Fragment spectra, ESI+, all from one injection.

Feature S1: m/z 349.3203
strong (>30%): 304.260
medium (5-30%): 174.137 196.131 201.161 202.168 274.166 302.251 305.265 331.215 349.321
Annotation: The ion is C22H41N2O+. This scan alone may not settle the call. Some main peaks are unassigned, so the spectrum may be mixed. Observed at 3.2 min.

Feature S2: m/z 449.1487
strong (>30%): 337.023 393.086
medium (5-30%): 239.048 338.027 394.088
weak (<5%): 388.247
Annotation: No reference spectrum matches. Tentative formulas, best first: C20H25N4O6S+ (score 0.20, explains 63%). Losses from the precursor: C4H8 to 393.086. Observed at 5.1 min.

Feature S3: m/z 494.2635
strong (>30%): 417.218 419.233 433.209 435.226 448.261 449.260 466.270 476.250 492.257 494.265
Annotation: Likely formula C28H35N3O5 ([M+H]+, ion C28H36N3O5+). Observed at 4.3 min.
Assigned peaks: 417.218 = C26H29N2O3+ loss of C2H7NO2; 419.233 = C26H31N2O3+ loss of C2H5NO2; 435.226 = C26H31N2O4+ loss of C2H5NO; 448.261 = C27H34N3O3+ loss of CH2O2; 466.270 = C27H36N3O4+ loss of CO; 494.265 = precursor
Ranked candidates for C28H35N3O5 [M+H]+: Paraherquamide, CN1C(=O)C23CC4C1(CN2CCC3(C)O)CC1(C(O)=Nc2c1ccc1c2OC=CC(C)(C)O1)C4(C)C: 0.21; CN1C(=O)C23CC4C1(CN2CCC3(C)O)CC1(C(=O)Nc2cc3c(cc21)OC(C)(C)C=CO3)C4(C)C: 0.04; something else: 0.75

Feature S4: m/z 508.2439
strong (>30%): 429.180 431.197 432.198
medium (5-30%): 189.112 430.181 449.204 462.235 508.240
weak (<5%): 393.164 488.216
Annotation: Best ion formula, uncertain: C28H34N3O6+. Observed at 4.8 min.
Assigned peaks: 189.112 = C9H17O4+; 429.180 = C26H25N2O4+ loss of C2H9NO2; 431.197 = C26H27N2O4+ loss of C2H7NO2; 508.240 = precursor

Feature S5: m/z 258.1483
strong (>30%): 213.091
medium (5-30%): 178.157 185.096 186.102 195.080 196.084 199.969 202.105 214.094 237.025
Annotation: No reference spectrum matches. Tentative formulas, best first: C16H20NO2+ (score 0.85, explains 45%). If right, neutral C16H19NO2, [M+H]+. Assuming C16H20NO2+: peaks explained: 213.091 C14H13O2+, 195.080 C14H11O+, 185.096 C13H13O+. Losses from the precursor: C2H7N to 213.091. Observed at 3.1 min.

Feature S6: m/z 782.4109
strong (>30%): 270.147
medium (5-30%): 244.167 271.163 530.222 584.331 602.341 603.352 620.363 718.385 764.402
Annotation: Best ion formula, uncertain: C43H60NO12+. Observed at 4.9 min.
Assigned peaks: 270.147 = C14H22O5+•; 530.222 = C24H36NO12+; 584.331 = C34H48O8+•; 602.341 = C41H46O4+•; 603.352 = C34H51O9+ loss of C9H9NO3; 764.402 = C43H58NO11+ loss of H2O

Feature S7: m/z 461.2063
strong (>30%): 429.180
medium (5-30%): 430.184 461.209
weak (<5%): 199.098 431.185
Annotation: Best ion formula, uncertain: C27H29N2O5+. Another ion of the same compound would help confirm this. Observed at 4.9 min.
Assigned peaks: 429.180 = C26H25N2O4+ loss of CH4O; 461.209 = precursor

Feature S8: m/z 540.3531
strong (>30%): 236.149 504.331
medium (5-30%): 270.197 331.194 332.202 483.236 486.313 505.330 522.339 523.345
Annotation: Best ion formula, uncertain: C29H50NO8+. This scan alone may not settle the call. Observed at 4.7 min.
Assigned peaks: 236.149 = C10H22NO5+; 504.331 = C29H46NO6+ loss of 2 H2O

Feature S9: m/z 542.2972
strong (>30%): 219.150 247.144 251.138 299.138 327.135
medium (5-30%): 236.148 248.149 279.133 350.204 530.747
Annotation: Best ion formula, uncertain: C28H40N5O6+. Observed at 5.0 min.
Assigned peaks: 219.150 = C13H19N2O+; 247.144 = C14H19N2O2+; 251.138 = C13H19N2O3+; 279.133 = C14H19N2O4+; 299.138 = C17H19N2O3+; 327.135 = C18H19N2O4+; 350.204 = C13H28N5O6+ loss of C15H12

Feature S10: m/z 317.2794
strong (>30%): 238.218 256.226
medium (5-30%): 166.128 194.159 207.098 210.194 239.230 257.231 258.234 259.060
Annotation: Best ion formula, uncertain: C17H37N2O3+. Observed at 4.7 min.

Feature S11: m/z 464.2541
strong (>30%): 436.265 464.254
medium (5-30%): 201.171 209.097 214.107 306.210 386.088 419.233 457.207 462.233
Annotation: Best ion formula, uncertain: C27H34N3O4+. This scan alone may not settle the call. Observed at 3.8 min.

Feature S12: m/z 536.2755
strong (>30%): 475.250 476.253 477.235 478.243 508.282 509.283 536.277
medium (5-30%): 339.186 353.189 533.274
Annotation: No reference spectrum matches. No confident formula. Losses from the precursor: CO to 508.282, C2H4O2 to 476.253. Observed at 4.3 min.

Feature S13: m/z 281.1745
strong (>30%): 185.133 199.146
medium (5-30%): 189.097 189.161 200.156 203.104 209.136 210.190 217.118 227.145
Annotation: Best ion formula, uncertain: C16H25O4+. Some main peaks are unassigned, so the spectrum may be mixed. Observed at 4.4 min.

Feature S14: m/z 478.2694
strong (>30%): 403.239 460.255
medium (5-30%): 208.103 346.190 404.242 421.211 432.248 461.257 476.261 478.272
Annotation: Likely formula C28H35N3O4 ([M+H]+, ion C28H36N3O4+). Observed at 4.1 min.

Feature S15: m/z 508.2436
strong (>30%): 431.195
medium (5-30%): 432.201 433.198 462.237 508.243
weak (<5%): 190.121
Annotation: Best ion formula, uncertain: C28H34N3O6+. Observed at 4.8 min.
Assigned peaks: 431.195 = C26H27N2O4+ loss of C2H7NO2; 462.237 = C27H32N3O4+ loss of CH2O2; 508.243 = precursor

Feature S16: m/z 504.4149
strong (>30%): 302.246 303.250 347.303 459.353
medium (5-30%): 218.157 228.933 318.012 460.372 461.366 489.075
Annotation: Best ion formula, uncertain: C30H54N3O3+. This scan alone may not settle the call. Some main peaks are unassigned, so the spectrum may be mixed. Observed at 2.9 min.

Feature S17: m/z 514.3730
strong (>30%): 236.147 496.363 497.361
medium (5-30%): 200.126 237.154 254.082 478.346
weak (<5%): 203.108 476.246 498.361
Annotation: Best ion formula, uncertain: C28H52NO7+. This scan alone may not settle the call. Observed at 5.5 min.

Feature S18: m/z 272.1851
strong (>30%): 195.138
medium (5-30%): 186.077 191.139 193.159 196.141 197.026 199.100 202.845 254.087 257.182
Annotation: Best ion formula, uncertain: C14H26NO4+. This scan alone may not settle the call. Observed at 5.0 min.
Assigned peaks: 186.077 = C8H12NO4+ loss of C6H14; 193.159 = C13H21O+ loss of CH5NO3; 195.138 = C12H19O2+ loss of C2H7NO2

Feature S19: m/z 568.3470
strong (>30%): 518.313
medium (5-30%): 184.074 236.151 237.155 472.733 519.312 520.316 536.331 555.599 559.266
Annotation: Best ion formula, uncertain: C30H50NO9+. Some main peaks are unassigned, so the spectrum may be mixed. Observed at 4.5 min.

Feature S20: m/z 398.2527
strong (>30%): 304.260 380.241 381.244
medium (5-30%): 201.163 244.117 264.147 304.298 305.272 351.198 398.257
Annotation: Best ion formula, uncertain: C21H36NO6+. Observed at 3.4 min.
Assigned peaks: 201.163 = C15H21+ loss of C6H15NO6; 244.117 = C11H18NO5+ loss of C10H18O; 380.241 = C21H34NO5+ loss of H2O; 398.257 = precursor

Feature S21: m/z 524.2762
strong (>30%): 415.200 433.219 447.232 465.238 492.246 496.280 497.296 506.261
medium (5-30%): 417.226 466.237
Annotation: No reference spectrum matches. No confident formula. Losses from the precursor: CO to 496.280. Observed at 4.1 min.

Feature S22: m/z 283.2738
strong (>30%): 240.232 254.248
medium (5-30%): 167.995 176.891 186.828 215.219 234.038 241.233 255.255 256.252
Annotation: Likely formula C17H34N2O ([M+H]+, ion C17H35N2O+). This scan alone may not settle the call. Observed at 5.5 min.
Assigned peaks: 240.232 = C15H30NO+ loss of C2H5N; 254.248 = C16H32NO+ loss of CH3N
Ranked candidates for C17H34N2O [M+H]+: 1-(1,4-diazepan-1-yl)dodecan-1-one, CCCCCCCCCCCC(=O)N1CCCNCC1: 0.18; N-methyl-N-pyrrolidin-3-yldodecanamide, CCCCCCCCCCCC(=O)N(C)C1CCNC1: 0.04; something else: 0.78

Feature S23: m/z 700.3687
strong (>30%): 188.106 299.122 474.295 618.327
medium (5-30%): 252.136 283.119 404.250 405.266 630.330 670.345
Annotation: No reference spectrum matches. No confident formula. Observed at 5.0 min.

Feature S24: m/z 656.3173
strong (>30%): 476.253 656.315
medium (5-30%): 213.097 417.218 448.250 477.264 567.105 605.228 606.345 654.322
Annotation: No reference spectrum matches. No confident formula. Losses from the precursor: C6H12O6 to 476.253. Observed at 4.0 min.

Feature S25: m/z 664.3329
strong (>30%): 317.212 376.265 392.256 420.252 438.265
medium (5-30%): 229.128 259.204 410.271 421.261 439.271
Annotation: Best ion formula, uncertain: C34H50NO12+. Observed at 4.3 min.
Assigned peaks: 317.212 = C20H29O3+; 376.265 = C26H34NO+; 392.256 = C23H36O5+•; 420.252 = C27H34NO3+; 421.261 = C27H35NO3+•; 438.265 = C27H36NO4+

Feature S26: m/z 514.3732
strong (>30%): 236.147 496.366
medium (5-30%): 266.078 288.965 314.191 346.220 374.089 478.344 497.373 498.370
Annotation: Best ion formula, uncertain: C28H52NO7+. Some main peaks are unassigned, so the spectrum may be mixed. Observed at 5.4 min.

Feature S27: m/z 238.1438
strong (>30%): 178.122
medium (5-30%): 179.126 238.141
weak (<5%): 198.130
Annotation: Likely formula C13H19NO3 ([M+H]+, ion C13H20NO3+). Observed at 4.9 min.
Assigned peaks: 178.122 = C11H16NO+ loss of C2H4O2

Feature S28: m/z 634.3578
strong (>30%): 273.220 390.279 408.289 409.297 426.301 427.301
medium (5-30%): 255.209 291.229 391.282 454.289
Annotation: Best ion formula, uncertain: C34H52NO10+. Observed at 4.8 min.
Assigned peaks: 255.209 = C19H27+; 273.220 = C19H29O+; 390.279 = C27H36NO+; 408.289 = C27H38NO2+; 409.297 = C27H39NO2+•; 426.301 = C27H40NO3+; 427.301 = C31H39O+

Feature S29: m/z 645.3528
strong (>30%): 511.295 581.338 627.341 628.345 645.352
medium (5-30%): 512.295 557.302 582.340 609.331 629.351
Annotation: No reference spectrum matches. No confident formula. Losses from the precursor: H2O to 627.341, CH2O2 + H2O to 581.338. Observed at 5.0 min.

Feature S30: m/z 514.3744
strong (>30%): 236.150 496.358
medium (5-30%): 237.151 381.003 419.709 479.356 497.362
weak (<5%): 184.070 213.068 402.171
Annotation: Best ion formula, uncertain: C28H52NO7+. Observed at 5.4 min.
Assigned peaks: 236.150 = C10H22NO5+

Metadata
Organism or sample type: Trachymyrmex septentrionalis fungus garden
Instrument: maXis
Extract: dichloromethane/methanol
Material: fungus garden
Method: C18 reversed phase, ESI, maXis Q-TOF
Data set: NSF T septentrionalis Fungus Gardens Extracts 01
